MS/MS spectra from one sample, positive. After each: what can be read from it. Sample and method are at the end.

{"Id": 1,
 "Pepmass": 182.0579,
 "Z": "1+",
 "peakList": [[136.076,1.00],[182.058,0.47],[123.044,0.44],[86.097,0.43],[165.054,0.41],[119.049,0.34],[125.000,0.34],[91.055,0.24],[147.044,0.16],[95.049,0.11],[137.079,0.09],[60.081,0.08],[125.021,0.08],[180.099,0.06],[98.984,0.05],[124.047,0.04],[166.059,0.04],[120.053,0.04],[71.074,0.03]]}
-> By mass alone: 91.055 C7H7+, 86.097 C5H12N+, 60.081 C3H10N+. No formula scored well. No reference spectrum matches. RT 18 s.

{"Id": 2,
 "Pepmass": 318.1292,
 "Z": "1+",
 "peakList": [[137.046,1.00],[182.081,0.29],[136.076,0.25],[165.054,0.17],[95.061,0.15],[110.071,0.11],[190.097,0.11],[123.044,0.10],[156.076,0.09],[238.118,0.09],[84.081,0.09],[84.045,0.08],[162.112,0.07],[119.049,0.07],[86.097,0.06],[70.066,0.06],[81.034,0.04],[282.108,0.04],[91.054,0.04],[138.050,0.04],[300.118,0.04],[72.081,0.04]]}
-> Best ion formula, uncertain: C12H20N3O7+. The call may need more than this one scan. RT 23 s.
Annotated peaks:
  70.066 = C4H8N+
  81.034 = C5H5O+
  84.045 = C4H6NO+
  84.081 = C5H10N+
  86.097 = C5H12N+
  91.054 = C7H7+
  95.061 = C5H7N2+
  110.071 = C5H8N3+
  119.049 = C8H7O+
  123.044 = C7H7O2+
  136.076 = C8H10NO+
  137.046 = C4H9O5+
  156.076 = C6H10N3O2+
  162.112 = C7H16NO3+
  165.054 = C9H9O3+
  182.081 = C9H12NO3+
  190.097 = C10H12N3O+
  238.118 = C11H16N3O3+ loss of CH4O4
  282.108 = C12H16N3O5+ loss of 2 H2O
Ranked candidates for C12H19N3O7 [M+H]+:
  N-(1-Deoxy-1-fructosyl)histidine, O=C(O)C(Cc1c[nH]cn1)NCC1(O)OC(CO)C(O)C1O, p=0.12
  <small>D</small>-Fructose-<small>L</small>-histidine, O=C(O)C(Cc1cnc[nH]1)NCC(=O)C(O)C(O)C(O)CO, p=0.11
  none of these, p=0.77

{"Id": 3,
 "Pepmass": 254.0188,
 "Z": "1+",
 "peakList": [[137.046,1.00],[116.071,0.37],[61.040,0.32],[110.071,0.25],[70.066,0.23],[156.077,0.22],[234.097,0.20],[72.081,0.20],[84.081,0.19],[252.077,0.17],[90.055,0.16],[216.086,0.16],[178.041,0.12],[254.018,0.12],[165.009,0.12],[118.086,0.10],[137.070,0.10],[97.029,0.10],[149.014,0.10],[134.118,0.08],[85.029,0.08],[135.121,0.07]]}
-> By mass alone: 90.055 C3H8NO2+. No formula scored well. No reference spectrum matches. RT 21 s.

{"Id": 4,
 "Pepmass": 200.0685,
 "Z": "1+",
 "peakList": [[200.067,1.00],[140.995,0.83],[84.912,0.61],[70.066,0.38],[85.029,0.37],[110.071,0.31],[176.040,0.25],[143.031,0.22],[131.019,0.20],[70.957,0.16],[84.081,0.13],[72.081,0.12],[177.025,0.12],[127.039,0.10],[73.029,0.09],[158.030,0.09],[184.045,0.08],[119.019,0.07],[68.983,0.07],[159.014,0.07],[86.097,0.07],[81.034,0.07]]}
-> Best ion formula, uncertain: C7H15KNO3+. Another ion of the same compound would help confirm this. RT 18 s.

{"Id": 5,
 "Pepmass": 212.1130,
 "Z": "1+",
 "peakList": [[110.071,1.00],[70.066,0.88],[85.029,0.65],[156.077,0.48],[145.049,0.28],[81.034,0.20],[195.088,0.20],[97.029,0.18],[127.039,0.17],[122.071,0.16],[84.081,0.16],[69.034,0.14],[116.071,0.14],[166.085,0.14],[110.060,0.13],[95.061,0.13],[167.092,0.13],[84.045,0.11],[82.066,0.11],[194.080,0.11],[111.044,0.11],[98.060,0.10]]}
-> Best ion formula, uncertain: C7H18NO6+. Another ion of the same compound would help confirm this. RT 22 s.
Annotated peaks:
  69.034 = C4H5O+
  81.034 = C5H5O+
  85.029 = C4H5O2+
  97.029 = C5H5O2+
  111.044 = C6H7O2+
  127.039 = C6H7O3+ loss of CH11NO3
  145.049 = C6H9O4+ loss of CH9NO2
  167.092 = C6H15O5+ loss of CH3NO

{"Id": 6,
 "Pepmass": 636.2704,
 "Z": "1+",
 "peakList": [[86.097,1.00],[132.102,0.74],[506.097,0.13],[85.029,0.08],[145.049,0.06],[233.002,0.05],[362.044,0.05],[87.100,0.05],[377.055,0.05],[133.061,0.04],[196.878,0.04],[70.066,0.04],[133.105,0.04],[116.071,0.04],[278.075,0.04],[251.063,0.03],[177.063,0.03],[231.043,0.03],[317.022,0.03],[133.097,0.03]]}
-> By mass alone: 86.097 C5H12N+, 85.029 C4H5O2+. No formula scored well. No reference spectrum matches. RT 22 s.

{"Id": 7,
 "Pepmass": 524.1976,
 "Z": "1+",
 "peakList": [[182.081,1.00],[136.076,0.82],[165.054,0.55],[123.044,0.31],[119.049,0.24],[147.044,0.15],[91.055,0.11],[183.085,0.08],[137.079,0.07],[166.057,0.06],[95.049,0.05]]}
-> By mass alone: 95.049 C6H7O+, 91.055 C7H7+. No formula scored well. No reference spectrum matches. RT 24 s.

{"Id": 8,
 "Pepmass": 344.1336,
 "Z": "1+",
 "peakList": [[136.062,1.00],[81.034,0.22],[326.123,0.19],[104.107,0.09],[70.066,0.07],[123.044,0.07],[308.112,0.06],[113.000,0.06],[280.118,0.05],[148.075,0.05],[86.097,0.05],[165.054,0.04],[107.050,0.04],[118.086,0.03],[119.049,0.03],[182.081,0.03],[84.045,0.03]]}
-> Best ion formula, uncertain: C15H22NO8+. The call may need more than this one scan. RT 25 s.
Annotated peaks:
  81.034 = C5H5O+
  123.044 = C7H7O2+
  165.054 = C9H9O3+
  280.118 = C14H18NO5+ loss of CH2O2 + H2O
  308.112 = C15H18NO6+ loss of 2 H2O
  326.123 = C15H20NO7+ loss of H2O

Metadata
Sample origin: Mus musculus
Acquired on: Q Exactive Plus
Study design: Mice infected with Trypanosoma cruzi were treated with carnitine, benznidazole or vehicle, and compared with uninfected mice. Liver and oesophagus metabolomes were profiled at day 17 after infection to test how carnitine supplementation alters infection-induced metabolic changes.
Material: liver
Strain: C3H/HeJ
Time: 17 days after infection
Treatment: infected, vehicle (water)
Method: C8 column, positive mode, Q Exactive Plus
Health: acute Chagas disease
Data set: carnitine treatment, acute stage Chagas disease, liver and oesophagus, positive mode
